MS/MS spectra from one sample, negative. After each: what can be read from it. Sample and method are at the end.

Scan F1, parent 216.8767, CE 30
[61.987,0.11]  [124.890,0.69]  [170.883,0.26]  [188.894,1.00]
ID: Reads as inorganic or metal-containing ion. (p = 0.80). RT 0.0 min.

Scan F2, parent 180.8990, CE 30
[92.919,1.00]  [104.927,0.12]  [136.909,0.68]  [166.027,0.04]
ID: Reads as inorganic or metal-containing ion. (p = 0.80). RT 0.0 min.

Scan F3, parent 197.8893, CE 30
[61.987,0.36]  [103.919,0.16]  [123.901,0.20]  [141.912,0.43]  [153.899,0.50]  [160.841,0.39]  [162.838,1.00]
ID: Reads as inorganic or metal-containing ion. (p = 0.80). RT 0.0 min.

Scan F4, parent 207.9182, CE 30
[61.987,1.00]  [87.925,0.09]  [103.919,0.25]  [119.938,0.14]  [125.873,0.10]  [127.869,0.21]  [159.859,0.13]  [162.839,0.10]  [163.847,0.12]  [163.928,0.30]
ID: Reads as inorganic or metal-containing ion. (p = 0.80). RT 0.1 min.

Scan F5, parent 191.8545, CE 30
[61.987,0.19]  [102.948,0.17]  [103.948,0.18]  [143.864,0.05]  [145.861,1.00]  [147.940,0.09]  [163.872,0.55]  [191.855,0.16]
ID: Reads as inorganic or metal-containing ion. (p = 0.80). RT 0.1 min.

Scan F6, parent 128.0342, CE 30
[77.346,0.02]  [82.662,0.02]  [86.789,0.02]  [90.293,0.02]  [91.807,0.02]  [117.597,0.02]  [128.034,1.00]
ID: Tentative composition C5H6NO3-. A better scan would help confirm this. RT 0.1 min.

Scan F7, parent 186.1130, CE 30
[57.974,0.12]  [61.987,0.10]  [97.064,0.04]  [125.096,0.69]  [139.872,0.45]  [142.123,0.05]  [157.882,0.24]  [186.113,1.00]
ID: Composition C9H16NO3-; not identified further. RT 0.1 min.

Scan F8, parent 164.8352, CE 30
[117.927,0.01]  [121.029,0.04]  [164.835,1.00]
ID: Reads as inorganic or metal-containing ion. A better scan would help confirm this. (p = 0.72). RT 0.2 min.

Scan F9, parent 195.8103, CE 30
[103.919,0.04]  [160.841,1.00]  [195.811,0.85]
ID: Reads as inorganic or metal-containing ion. A better scan would help confirm this. (p = 0.78). RT 0.2 min.

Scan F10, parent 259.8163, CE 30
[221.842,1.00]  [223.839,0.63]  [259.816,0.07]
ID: Reads as inorganic or metal-containing ion. A better scan would help confirm this. (p = 0.78). RT 0.3 min.

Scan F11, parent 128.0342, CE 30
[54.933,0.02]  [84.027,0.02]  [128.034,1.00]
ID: Composition C5H6NO3-; not identified further. A better scan would help confirm this. RT 0.3 min.

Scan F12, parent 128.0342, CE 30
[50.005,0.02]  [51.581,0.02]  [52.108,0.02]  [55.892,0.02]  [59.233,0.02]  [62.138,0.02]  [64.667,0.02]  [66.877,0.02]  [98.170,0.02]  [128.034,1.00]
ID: Composition C5H6NO3-; not identified further. A better scan would help confirm this. RT 0.3 min.

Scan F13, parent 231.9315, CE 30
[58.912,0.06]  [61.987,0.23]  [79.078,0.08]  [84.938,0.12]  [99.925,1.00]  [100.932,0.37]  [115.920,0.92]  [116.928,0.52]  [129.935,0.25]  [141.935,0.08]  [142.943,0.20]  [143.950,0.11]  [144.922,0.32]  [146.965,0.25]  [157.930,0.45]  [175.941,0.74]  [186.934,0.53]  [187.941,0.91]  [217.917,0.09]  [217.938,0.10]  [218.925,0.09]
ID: Reads as inorganic or metal-containing ion. (p = 0.80). RT 0.3 min.

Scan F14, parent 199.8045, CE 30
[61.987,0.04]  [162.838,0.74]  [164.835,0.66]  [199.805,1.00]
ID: Reads as inorganic or metal-containing ion. A better scan would help confirm this. (p = 0.78). RT 0.3 min.

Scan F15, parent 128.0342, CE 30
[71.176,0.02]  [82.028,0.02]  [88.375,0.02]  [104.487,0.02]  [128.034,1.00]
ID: Tentative composition C5H6NO3-. A better scan would help confirm this. RT 0.4 min.

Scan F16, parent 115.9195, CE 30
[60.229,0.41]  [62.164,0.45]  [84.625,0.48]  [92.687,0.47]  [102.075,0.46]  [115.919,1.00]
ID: Reads as inorganic or metal-containing ion. A better scan would help confirm this. (p = 0.75). RT 0.4 min.

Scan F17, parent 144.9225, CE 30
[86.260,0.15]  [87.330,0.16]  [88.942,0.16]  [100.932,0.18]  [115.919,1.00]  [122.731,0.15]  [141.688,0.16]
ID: Reads as inorganic or metal-containing ion. A better scan would help confirm this. (p = 0.78). RT 0.4 min.

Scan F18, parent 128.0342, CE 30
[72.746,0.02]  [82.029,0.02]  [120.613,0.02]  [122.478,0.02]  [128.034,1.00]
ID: Tentative composition C5H6NO3-. A better scan would help confirm this. RT 0.4 min.

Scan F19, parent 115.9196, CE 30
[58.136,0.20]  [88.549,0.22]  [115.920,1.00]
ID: Reads as inorganic or metal-containing ion. A better scan would help confirm this. (p = 0.73). RT 0.5 min.

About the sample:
Organism: Arabidopsis thaliana
Instrument: Thermo Q Exactive HF hybrid Orbitrap
Preparation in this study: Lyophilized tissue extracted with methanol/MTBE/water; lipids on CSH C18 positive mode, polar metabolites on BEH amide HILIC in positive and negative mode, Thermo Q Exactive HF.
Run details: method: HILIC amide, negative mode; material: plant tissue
Dataset: Arabidopsis Nit1 knockout metabolomics
